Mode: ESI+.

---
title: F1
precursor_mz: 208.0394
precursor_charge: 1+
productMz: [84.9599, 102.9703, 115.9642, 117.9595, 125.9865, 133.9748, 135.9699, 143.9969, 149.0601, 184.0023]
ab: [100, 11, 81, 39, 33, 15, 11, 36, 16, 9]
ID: Likely inorganic or metal-containing ion. (p = 0.80). Eluted at 6.7 min.

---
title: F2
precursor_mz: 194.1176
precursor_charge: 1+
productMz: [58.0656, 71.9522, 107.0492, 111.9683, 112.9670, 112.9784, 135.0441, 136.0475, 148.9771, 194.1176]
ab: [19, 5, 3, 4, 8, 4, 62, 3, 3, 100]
annotation: ["C3H8N+", null, "C7H7O+ loss of C4H9NO", null, null, null, "C8H7O2+ loss of C3H9N", null, null, "C11H16NO2+ precursor"]
ID: Tentatively (4-carboxyphenyl)methyl-trimethylazanium, C[N+](C)(C)Cc1ccc(C(=O)O)cc1 (C11H16NO2, [M]+). (p = 0.53). Eluted at 6.7 min.
Chance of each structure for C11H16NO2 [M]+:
(4-carboxyphenyl)methyl-trimethylazanium, C[N+](C)(C)Cc1ccc(C(=O)O)cc1, p=0.53
none of these, p=0.47

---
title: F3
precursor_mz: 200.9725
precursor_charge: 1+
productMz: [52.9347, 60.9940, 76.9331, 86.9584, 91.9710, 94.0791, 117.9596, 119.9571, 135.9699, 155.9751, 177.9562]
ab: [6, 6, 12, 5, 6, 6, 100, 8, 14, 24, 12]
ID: Likely inorganic or metal-containing ion. (p = 0.80). Eluted at 6.7 min.

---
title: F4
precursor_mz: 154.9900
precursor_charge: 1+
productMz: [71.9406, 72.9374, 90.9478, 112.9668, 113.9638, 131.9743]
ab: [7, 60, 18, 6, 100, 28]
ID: Likely inorganic or metal-containing ion. (p = 0.80). Eluted at 6.8 min.

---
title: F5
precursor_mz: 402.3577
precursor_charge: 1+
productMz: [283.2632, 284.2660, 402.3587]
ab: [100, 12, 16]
annotation: ["C18H35O2+", null, "C23H48NO4+ precursor"]
ID: The ion is C23H48NO4+. A better scan would help confirm this. (p = 0.96). Eluted at 6.6 min.

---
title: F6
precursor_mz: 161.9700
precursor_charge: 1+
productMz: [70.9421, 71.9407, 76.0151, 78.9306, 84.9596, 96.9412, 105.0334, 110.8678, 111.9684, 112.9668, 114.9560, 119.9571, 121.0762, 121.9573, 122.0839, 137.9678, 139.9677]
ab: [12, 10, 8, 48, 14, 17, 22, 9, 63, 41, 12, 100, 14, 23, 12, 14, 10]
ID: Likely inorganic or metal-containing ion. (p = 0.80). Eluted at 6.7 min.

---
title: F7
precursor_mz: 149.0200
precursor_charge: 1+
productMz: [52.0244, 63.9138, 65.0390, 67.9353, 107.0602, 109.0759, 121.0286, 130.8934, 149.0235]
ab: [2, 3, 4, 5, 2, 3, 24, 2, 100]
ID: Likely inorganic or metal-containing ion. A better scan would help confirm this. (p = 0.72). Eluted at 6.7 min.

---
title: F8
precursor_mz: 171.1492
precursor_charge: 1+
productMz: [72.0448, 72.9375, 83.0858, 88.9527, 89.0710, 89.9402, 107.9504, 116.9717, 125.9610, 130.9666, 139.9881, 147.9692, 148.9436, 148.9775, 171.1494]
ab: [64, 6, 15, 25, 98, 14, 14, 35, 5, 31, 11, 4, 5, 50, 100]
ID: [M+H]+ of C9H18N2O; a weak lead is 3-Cyclohexyl-1,1-dimethylurea, CN(C)C(=O)NC1CCCCC1 or something close to it. Eluted at 6.8 min.

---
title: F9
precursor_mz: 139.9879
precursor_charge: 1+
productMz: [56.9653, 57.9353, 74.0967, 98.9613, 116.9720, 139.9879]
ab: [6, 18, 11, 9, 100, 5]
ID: Likely inorganic or metal-containing ion. A better scan would help confirm this. (p = 0.71). Eluted at 6.8 min.

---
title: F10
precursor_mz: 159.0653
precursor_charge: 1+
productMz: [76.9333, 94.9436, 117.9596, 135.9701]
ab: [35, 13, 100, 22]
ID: Likely inorganic or metal-containing ion. (p = 0.80). Eluted at 6.8 min.

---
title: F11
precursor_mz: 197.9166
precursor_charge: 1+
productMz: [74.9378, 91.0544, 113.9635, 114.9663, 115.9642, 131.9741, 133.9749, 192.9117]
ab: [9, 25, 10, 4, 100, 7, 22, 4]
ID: Likely inorganic or metal-containing ion. (p = 0.80). Eluted at 6.6 min.

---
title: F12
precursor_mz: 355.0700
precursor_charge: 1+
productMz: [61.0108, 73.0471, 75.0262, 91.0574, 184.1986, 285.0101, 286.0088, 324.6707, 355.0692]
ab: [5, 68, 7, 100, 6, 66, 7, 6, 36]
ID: Likely siloxane background ion. (p = 0.95). Eluted at 6.8 min.

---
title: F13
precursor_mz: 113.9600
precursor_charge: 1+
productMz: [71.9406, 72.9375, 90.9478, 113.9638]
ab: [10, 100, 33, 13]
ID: Likely inorganic or metal-containing ion. (p = 0.80). Eluted at 6.8 min.

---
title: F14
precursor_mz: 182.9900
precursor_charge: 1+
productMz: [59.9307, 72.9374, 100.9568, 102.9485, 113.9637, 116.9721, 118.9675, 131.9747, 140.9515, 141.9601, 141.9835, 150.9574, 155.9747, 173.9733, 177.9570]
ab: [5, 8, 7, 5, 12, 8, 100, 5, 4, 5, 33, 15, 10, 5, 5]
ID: Likely inorganic or metal-containing ion. (p = 0.80). Eluted at 6.7 min.

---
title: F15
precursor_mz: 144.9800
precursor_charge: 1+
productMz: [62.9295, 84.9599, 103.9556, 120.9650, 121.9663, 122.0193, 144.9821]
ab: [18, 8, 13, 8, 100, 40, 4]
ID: Likely inorganic or metal-containing ion. (p = 0.80). Eluted at 6.7 min.

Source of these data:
Acquired on: Q Exactive
Run type: blank
Project: ABX 3D Mouse Plates 22-28
Accession: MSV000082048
